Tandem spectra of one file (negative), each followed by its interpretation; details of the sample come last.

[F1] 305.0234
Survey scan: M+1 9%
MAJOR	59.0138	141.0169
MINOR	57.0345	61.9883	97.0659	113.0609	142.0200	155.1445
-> Reads as salt cluster ion (C8H12O8Na3-). Eluted at 721 s. CE 30.

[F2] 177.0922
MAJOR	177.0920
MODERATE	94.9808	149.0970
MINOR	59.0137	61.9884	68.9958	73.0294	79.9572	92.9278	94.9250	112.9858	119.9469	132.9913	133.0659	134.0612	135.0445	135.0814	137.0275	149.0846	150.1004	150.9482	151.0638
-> The ion is C11H13O2-. Eluted at 766 s. CE 30.

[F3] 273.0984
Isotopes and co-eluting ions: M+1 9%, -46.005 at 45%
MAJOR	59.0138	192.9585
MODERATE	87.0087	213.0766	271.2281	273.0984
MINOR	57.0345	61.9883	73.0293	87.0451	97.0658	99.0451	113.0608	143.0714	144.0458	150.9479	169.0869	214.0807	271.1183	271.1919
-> Tentative composition C12H17O7-. Eluted at 785 s. CE 30.

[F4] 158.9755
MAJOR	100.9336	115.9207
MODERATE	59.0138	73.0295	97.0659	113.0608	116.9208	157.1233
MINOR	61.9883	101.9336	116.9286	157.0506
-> Likely inorganic or metal-containing ion. Eluted at 793 s. CE 30.

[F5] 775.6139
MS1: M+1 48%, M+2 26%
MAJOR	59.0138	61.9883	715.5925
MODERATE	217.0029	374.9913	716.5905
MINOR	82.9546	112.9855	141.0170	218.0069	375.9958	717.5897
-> Neutral losses: C2H4O2 to 715.5925. Fragments with one fitting formula: 59.0138 C2H3O2-. Eluted at 820 s. CE 30.

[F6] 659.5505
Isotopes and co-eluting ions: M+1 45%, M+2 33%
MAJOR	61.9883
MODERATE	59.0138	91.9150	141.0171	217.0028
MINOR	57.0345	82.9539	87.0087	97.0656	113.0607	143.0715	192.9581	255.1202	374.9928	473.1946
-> Ranked ion formulas (unconfirmed): C37H76N2O5P- (score 0.30, explains 52%). Fragments with one fitting formula: 143.0715 C7H11O3-, 113.0607 C6H9O2-, 97.0656 C6H9O-, 87.0087 C3H3O3-, 59.0138 C2H3O2-, 57.0345 C3H5O-. Eluted at 822 s. CE 30.

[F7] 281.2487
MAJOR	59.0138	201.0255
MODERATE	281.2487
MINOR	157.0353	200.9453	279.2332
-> Tentative composition C18H33O2-. Some main peaks are unassigned, so the spectrum may be mixed. Eluted at 825 s. CE 30.

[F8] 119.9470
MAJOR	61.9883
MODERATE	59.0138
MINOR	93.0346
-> Not annotated. Eluted at 830 s. CE 30.

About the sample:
Organism or sample type: Homo sapiens
Instrument: Thermo Q Exactive Orbitrap
Clinical group: healthy control
Material: blood serum
Treatment: ayahuasca
This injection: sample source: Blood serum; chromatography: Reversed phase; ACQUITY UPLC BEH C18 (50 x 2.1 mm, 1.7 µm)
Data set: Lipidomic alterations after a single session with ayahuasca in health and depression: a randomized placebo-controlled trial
